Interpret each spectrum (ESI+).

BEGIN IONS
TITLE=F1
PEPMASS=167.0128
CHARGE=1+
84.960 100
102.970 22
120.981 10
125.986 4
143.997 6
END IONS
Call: Reads as inorganic or metal-containing ion. Retention 547 s.

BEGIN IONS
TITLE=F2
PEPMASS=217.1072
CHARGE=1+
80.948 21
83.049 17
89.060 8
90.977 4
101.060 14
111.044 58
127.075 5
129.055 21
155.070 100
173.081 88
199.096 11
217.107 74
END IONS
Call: [M+H]+ of C10H16O5; a weak lead is Lactone G (AA-DEG), O=C1CCCCC(=O)OCCOCCO1 or something close to it. Retention 550 s.
Fragment ions: 83.049 C5H7O+ | 89.060 C4H9O2+ | 101.060 C5H9O2+ | 111.044 C6H7O2+ | 127.075 C7H11O2+ | 129.055 C6H9O3+ | 155.070 C8H11O3+ | 173.081 C8H13O4+ | 199.096 C10H15O4+ | 217.107 precursor
Possible structures for C10H16O5 [M+H]+ (probability): 0.44 Lactone G (AA-DEG), O=C1CCCCC(=O)OCCOCCO1 | 0.56 none of these

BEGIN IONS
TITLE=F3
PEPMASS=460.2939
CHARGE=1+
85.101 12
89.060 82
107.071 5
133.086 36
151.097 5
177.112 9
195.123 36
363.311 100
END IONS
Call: Likely CCCCCCCCCCCCOCCOCCOCCOCCOS(=O)(=O)O or a close isomer (C20H42O8S, [M+NH4]+). Retention 550 s.
Fragment ions: 85.101 C6H13+ | 89.060 C4H9O2+ | 107.071 C4H11O3+ | 133.086 C6H13O3+ | 151.097 C6H15O4+ | 177.112 C8H17O4+ | 195.123 C8H19O5+ | 363.311 C20H43O5+
Possible structures for C20H42O8S [M+NH4]+ (probability): 0.75 CCCCCCCCCCCCOCCOCCOCCOCCOS(=O)(=O)O | 0.25 none of these

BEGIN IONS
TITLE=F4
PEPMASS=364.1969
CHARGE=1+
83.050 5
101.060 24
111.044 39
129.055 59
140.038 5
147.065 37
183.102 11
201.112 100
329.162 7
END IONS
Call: [M+NH4]+ of C16H26O8; a weak lead is 6-[4-(5-carboxypentanoyloxy)butoxy]-6-oxohexanoic acid, O=C(O)CCCCC(=O)OCCCCOC(=O)CCCCC(=O)O or something close to it. Retention 551 s.
Fragment ions: 83.050 C5H7O+ | 101.060 C5H9O2+ | 111.044 C6H7O2+ | 129.055 C6H9O3+ | 147.065 C6H11O4+ | 183.102 C10H15O3+ | 201.112 C10H17O4+
Possible structures for C16H26O8 [M+NH4]+ (probability): 0.41 6-[4-(5-carboxypentanoyloxy)butoxy]-6-oxohexanoic acid, O=C(O)CCCCC(=O)OCCCCOC(=O)CCCCC(=O)O | 0.15 6-[3-(5-carboxypentanoyloxy)butoxy]-6-oxohexanoic acid, CC(CCOC(=O)CCCCC(=O)O)OC(=O)CCCCC(=O)O | 0.44 none of these

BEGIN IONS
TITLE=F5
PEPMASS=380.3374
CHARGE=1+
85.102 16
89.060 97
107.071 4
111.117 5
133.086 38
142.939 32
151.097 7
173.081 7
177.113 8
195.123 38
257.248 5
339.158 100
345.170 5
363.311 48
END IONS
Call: Ion formula C20H46NO5+; adduct and structure open. Retention 552 s.
Fragment ions: 85.102 C6H13+ | 107.071 C4H11O3+ | 111.117 C8H15+ | 151.097 C6H15O4+ | 195.123 C8H19O5+ | 363.311 C20H43O5+

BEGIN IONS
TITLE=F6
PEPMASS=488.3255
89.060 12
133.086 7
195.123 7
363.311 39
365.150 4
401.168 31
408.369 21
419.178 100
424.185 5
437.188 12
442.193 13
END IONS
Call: Neutral losses: SO3 to 408.369. Small ions: 133.086 C6H13O3+, 89.060 C4H9O2+. Retention 552 s.

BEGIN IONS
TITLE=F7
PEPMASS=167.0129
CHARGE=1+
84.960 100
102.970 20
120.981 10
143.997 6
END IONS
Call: Reads as inorganic or metal-containing ion. Retention 553 s.

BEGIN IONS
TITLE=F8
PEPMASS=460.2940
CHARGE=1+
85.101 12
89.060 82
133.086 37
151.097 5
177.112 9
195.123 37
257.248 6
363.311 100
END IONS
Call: Likely CCCCCCCCCCCCOCCOCCOCCOCCOS(=O)(=O)O or a close isomer (C20H42O8S, [M+NH4]+). Retention 555 s.
Fragment ions: 85.101 C6H13+ | 89.060 C4H9O2+ | 133.086 C6H13O3+ | 151.097 C6H15O4+ | 177.112 C8H17O4+ | 195.123 C8H19O5+ | 257.248 C16H33O2+ | 363.311 C20H43O5+
Possible structures for C20H42O8S [M+NH4]+ (probability): 0.75 CCCCCCCCCCCCOCCOCCOCCOCCOS(=O)(=O)O | 0.25 none of these

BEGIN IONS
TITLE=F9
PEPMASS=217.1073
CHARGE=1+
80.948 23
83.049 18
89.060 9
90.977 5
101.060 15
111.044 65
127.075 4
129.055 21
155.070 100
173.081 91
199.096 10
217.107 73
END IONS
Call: [M+H]+ of C10H16O5; a weak lead is Lactone G (AA-DEG), O=C1CCCCC(=O)OCCOCCO1 or something close to it. Retention 555 s.
Fragment ions: 83.049 C5H7O+ | 89.060 C4H9O2+ | 101.060 C5H9O2+ | 111.044 C6H7O2+ | 127.075 C7H11O2+ | 129.055 C6H9O3+ | 155.070 C8H11O3+ | 173.081 C8H13O4+ | 199.096 C10H15O4+ | 217.107 precursor
Possible structures for C10H16O5 [M+H]+ (probability): 0.44 Lactone G (AA-DEG), O=C1CCCCC(=O)OCCOCCO1 | 0.56 none of these

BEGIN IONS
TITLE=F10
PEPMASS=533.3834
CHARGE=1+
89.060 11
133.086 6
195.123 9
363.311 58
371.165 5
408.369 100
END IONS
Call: Tentative composition C32H53O6+. Another ion of the same compound would help confirm this. Some main peaks are unassigned, so the spectrum may be mixed. Retention 557 s.

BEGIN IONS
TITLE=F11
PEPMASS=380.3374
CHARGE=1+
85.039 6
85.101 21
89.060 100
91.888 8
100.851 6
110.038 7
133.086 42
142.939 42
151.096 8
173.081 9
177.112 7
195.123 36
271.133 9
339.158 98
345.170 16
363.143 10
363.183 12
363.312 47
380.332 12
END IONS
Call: Likely 3,6,9,12-Tetraoxatetracosan-1-ol, CCCCCCCCCCCCOCCOCCOCCOCCO or a close isomer (C20H42O5, [M+NH4]+). Likely class: Organooxygen compounds. Retention 557 s.
Fragment ions: 85.101 C6H13+ | 151.096 C6H15O4+ | 195.123 C8H19O5+ | 363.312 C20H43O5+
Possible structures for C20H42O5 [M+NH4]+ (probability): 0.82 3,6,9,12-Tetraoxatetracosan-1-ol, CCCCCCCCCCCCOCCOCCOCCOCCO | 0.18 none of these

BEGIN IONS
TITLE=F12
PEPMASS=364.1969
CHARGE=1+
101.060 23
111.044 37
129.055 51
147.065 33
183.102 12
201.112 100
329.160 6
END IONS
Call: [M+NH4]+ of C16H26O8; a weak lead is 6-[4-(5-carboxypentanoyloxy)butoxy]-6-oxohexanoic acid, O=C(O)CCCCC(=O)OCCCCOC(=O)CCCCC(=O)O or something close to it. Likely class: Carboxylic acids and derivatives. Retention 559 s.
Fragment ions: 101.060 C5H9O2+ | 111.044 C6H7O2+ | 129.055 C6H9O3+ | 147.065 C6H11O4+ | 183.102 C10H15O3+ | 201.112 C10H17O4+ | 329.160 C16H25O7+
Possible structures for C16H26O8 [M+NH4]+ (probability): 0.41 6-[4-(5-carboxypentanoyloxy)butoxy]-6-oxohexanoic acid, O=C(O)CCCCC(=O)OCCCCOC(=O)CCCCC(=O)O | 0.15 6-[3-(5-carboxypentanoyloxy)butoxy]-6-oxohexanoic acid, CC(CCOC(=O)CCCCC(=O)O)OC(=O)CCCCC(=O)O | 0.44 none of these

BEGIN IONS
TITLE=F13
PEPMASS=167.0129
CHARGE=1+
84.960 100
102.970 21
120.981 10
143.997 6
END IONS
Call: Reads as inorganic or metal-containing ion. Retention 559 s.

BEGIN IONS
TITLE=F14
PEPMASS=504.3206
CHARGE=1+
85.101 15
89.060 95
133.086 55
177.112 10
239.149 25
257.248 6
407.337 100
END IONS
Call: Likely C12-alkyl-5-ethoxy-sulfate, CCCCCCCCCCCCOCCOCCOCCOCCOCCOS(=O)(=O)O or a close isomer (C22H46O9S, [M+NH4]+). Retention 562 s.
Fragment ions: 85.101 C6H13+ | 89.060 C4H9O2+ | 133.086 C6H13O3+ | 177.112 C8H17O4+ | 239.149 C10H23O6+ | 257.248 C16H33O2+ | 407.337 C22H47O6+
Possible structures for C22H46O9S [M+NH4]+ (probability): 0.74 C12-alkyl-5-ethoxy-sulfate, CCCCCCCCCCCCOCCOCCOCCOCCOCCOS(=O)(=O)O | 0.26 none of these

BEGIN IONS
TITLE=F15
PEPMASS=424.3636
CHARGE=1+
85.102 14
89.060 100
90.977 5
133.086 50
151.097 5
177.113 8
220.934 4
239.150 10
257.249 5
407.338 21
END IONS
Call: Likely Laureth-5, CCCCCCCCCCCCOCCOCCOCCOCCOCCO or a close isomer (C22H46O6, [M+NH4]+). Retention 563 s.
Fragment ions: 85.102 C6H13+ | 151.097 C6H15O4+ | 239.150 C10H23O6+ | 407.338 C22H47O6+
Possible structures for C22H46O6 [M+NH4]+ (probability): 0.80 Laureth-5, CCCCCCCCCCCCOCCOCCOCCOCCOCCO | 0.20 none of these

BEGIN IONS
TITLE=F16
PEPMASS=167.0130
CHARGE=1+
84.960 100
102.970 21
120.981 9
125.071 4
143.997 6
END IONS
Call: Reads as inorganic or metal-containing ion. Retention 565 s.

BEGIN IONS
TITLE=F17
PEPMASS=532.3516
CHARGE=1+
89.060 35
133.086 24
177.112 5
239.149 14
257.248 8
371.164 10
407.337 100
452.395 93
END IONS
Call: Ion C24H54NO9S+, likely [M+NH4]+ of C24H50O9S; structure open. This scan alone may not settle the call. Retention 570 s.
Fragment ions: 89.060 C4H9O2+ | 133.086 C6H13O3+ | 177.112 C8H17O4+ | 239.149 C10H23O6+ | 257.248 C16H33O2+ | 407.337 C22H47O6+
Possible structures for C24H50O9S [M+NH4]+ (probability): 0.41 CCCCCCCCCCCCCCOCCOCCOCCOCCOCCOS(=O)(=O)O | 0.59 none of these

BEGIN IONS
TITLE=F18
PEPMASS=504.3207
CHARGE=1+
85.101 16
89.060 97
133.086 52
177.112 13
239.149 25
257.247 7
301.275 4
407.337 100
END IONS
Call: Likely C12-alkyl-5-ethoxy-sulfate, CCCCCCCCCCCCOCCOCCOCCOCCOCCOS(=O)(=O)O or a close isomer (C22H46O9S, [M+NH4]+). Retention 573 s.
Fragment ions: 85.101 C6H13+ | 89.060 C4H9O2+ | 133.086 C6H13O3+ | 177.112 C8H17O4+ | 239.149 C10H23O6+ | 257.247 C16H33O2+ | 301.275 C18H37O3+ | 407.337 C22H47O6+
Possible structures for C22H46O9S [M+NH4]+ (probability): 0.74 C12-alkyl-5-ethoxy-sulfate, CCCCCCCCCCCCOCCOCCOCCOCCOCCOS(=O)(=O)O | 0.26 none of these

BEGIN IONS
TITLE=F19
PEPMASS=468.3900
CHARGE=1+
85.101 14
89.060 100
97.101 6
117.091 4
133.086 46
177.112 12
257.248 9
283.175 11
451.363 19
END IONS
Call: Ion C24H54NO7+, likely [M+NH4]+ of C24H50O7; structure open. Likely class: Organooxygen compounds. Retention 574 s.
Fragment ions: 85.101 C6H13+ | 97.101 C7H13+ | 117.091 C6H13O2+ | 257.248 C16H33O2+ | 283.175 C12H27O7+ | 451.363 C24H51O7+
Possible structures for C24H50O7 [M+NH4]+ (probability): 0.38 Hexaethylene glycol monododecyl ether, CCCCCCCCCCCCOCCOCCOCCOCCOCCOCCO | 0.05 CCCCCCCCCCC(C)OCCOCCOCCOCCOCCOCCO (in silico) | 0.57 none of these

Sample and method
MS platform: Q Exactive
Study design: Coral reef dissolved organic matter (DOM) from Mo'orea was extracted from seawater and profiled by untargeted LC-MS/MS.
Run details: method: Q Exactive LC-MS/MS, PPL extract; run type: pooled QC
Project: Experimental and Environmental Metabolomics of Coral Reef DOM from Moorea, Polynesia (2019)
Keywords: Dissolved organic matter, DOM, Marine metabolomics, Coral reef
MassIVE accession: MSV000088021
